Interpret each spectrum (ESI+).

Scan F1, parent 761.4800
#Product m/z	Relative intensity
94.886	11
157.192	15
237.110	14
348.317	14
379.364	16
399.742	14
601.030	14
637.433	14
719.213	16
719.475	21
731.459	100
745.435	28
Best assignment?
Composition C41H70NaO11+; not identified further. This scan alone may not settle the call. RT 15.3 min.

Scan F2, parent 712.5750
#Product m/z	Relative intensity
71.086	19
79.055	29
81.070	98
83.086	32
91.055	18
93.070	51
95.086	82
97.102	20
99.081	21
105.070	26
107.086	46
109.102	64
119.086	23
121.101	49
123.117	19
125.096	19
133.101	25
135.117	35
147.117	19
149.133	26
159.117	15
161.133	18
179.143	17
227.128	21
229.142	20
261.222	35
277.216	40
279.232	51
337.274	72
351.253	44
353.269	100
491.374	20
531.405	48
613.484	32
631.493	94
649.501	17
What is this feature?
Fragments with one fitting formula: 121.101 C9H13+, 109.102 C8H13+, 95.086 C7H11+, 93.070 C7H9+, 81.070 C6H9+. RT 14.5 min.

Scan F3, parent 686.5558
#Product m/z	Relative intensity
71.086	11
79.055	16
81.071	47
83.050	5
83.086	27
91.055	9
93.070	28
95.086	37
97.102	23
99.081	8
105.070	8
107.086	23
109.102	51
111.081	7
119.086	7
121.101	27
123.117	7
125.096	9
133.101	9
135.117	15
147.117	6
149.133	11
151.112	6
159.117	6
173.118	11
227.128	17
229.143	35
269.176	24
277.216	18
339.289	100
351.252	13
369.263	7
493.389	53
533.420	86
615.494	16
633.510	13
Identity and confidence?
Tentative composition C39H76NO8+. RT 15.2 min.

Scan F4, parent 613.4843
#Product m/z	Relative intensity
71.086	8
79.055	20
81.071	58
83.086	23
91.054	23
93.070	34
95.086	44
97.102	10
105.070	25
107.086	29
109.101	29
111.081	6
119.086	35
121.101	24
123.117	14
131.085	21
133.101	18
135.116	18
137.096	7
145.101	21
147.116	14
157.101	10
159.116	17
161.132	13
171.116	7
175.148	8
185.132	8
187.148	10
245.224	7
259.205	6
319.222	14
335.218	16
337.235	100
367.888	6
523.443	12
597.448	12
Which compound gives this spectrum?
Fragments with one fitting formula: 119.086 C9H11+, 109.101 C8H13+, 107.086 C8H11+, 95.086 C7H11+, 93.070 C7H9+. RT 14.8 min.

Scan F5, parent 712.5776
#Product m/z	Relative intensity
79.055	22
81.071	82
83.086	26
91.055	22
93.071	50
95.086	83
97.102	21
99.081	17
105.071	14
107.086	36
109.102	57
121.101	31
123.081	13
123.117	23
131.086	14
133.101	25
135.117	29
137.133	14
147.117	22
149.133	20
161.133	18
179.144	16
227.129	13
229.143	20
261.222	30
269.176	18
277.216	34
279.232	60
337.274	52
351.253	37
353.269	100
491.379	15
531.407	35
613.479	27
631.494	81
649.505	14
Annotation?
Fragments with one fitting formula: 135.117 C10H15+, 121.101 C9H13+, 109.102 C8H13+, 107.086 C8H11+, 95.086 C7H11+. RT 14.5 min.

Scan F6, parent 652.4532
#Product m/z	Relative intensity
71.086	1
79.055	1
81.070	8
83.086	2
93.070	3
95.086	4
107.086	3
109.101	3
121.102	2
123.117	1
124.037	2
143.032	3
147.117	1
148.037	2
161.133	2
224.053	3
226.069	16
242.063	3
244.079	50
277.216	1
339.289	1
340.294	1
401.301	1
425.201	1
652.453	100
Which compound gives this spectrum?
Assigned ions: 244.079 C8H15NNaO6+, 226.069 C8H13NNaO5+. Likely formula C38H63NO6 ([M+Na]+, ion C38H63NNaO6+). (p = 0.86). RT 15.1 min.

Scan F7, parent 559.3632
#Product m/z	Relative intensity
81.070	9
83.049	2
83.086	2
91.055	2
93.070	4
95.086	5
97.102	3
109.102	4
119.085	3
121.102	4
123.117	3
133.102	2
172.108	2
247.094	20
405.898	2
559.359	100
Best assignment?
Fragments with one fitting formula: 121.102 C9H13+, 109.102 C8H13+, 95.086 C7H11+, 93.070 C7H9+, 81.070 C6H9+. RT 14.8 min.

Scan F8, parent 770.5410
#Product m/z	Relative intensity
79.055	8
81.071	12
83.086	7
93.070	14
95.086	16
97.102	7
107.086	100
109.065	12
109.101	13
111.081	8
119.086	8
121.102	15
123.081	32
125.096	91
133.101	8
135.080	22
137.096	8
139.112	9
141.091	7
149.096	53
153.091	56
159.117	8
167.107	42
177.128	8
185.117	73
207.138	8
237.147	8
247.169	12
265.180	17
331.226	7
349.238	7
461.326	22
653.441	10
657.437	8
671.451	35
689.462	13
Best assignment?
Peaks explained: 125.096 C8H13O+, 107.086 C8H11+. Likely formula C42H72O11 ([M+NH4]+, ion C42H76NO11+). (p = 0.78). RT 15.3 min.

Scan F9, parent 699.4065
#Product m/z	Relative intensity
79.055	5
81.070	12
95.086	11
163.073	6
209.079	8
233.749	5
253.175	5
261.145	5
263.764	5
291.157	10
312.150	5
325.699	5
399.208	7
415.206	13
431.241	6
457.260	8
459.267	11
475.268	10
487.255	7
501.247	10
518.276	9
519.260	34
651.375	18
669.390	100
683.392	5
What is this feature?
Tentative composition C38H60NaO10+. This scan alone may not settle the call. RT 14.9 min.

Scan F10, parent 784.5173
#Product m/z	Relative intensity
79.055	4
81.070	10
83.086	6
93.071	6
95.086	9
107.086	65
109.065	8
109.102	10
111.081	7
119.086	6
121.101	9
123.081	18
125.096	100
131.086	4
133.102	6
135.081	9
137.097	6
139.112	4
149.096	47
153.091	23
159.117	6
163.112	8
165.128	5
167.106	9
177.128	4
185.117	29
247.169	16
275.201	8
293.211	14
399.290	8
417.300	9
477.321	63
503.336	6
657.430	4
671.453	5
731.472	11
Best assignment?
Fragment formulas: 125.096 C8H13O+, 107.086 C8H11+. Tentatively COC1CC(CC2CCC(C)C(C(C)C(=O)O)O2)OC2(OC(C)(C3CCC(C)(C4OC(C5OC(O)(COC(C)=O)C(C)CC5C)CC4C)O3)CC2C)C1C or a related isomer (C42H70O12, [M+NH4]+). (p = 0.52). RT 15.1 min.
Possible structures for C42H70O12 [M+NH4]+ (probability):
COC1CC(CC2CCC(C)C(C(C)C(=O)O)O2)OC2(OC(C)(C3CCC(C)(C4OC(C5OC(O)(COC(C)=O)C(C)CC5C)CC4C)O3)CC2C)C1C 0.39
something else 0.61

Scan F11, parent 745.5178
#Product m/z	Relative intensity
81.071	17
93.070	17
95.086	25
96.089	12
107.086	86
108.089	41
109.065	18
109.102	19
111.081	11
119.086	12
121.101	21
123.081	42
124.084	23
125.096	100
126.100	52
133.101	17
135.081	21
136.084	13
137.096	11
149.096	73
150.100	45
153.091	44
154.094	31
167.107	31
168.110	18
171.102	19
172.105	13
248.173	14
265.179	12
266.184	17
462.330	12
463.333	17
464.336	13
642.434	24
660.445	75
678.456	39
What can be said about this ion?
Fragments with one fitting formula: 167.107 C10H15O2+, 149.096 C10H13O+, 125.096 C8H13O+, 123.081 C8H11O+, 107.086 C8H11+. RT 15.3 min.

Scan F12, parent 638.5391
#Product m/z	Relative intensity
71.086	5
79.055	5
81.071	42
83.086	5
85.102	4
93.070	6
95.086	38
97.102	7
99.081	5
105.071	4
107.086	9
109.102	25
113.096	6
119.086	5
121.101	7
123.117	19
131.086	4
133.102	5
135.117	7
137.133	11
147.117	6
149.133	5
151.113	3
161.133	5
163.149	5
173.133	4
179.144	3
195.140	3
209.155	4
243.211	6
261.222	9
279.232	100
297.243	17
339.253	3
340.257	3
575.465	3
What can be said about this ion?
Fragments with one fitting formula: 137.133 C10H17+, 123.117 C9H15+, 109.102 C8H13+, 107.086 C8H11+, 95.086 C7H11+. RT 14.9 min.

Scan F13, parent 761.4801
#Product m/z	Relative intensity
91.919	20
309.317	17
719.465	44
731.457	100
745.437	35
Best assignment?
Composition C41H70NaO11+; not identified further. This scan alone may not settle the call. Much of the strong signal is not assigned to this ion. RT 15.3 min.

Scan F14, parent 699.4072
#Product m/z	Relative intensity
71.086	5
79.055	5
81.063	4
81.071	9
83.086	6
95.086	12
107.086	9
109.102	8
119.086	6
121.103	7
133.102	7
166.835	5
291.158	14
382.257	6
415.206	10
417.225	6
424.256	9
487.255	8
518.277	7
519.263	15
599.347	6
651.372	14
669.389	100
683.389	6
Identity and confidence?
Tentative composition C38H60NaO10+. This scan alone may not settle the call. RT 14.5 min.

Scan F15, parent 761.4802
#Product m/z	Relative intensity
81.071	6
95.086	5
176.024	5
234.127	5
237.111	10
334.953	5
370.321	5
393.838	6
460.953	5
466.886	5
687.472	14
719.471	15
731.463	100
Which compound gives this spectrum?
Composition C41H70NaO11+; not identified further. This scan alone may not settle the call. RT 15.3 min.

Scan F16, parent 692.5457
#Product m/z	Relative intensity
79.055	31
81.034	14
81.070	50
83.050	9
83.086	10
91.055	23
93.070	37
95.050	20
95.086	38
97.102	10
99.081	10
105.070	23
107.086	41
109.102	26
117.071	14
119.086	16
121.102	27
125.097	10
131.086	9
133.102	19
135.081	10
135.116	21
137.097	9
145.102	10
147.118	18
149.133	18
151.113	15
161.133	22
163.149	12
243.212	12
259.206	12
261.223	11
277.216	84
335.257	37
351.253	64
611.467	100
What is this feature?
Tentative composition C39H75NNaO7+. This ion alone may not settle the call. (p = 0.59). RT 14.6 min.

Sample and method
Source: Streptomyces scabies
Mass spectrometer: Q Exactive
Study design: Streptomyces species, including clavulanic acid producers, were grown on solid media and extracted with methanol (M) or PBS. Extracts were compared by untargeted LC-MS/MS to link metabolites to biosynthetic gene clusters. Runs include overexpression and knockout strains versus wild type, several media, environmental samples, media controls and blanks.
Medium: OBA
Genotype: knockout
Extract: methanol
Title: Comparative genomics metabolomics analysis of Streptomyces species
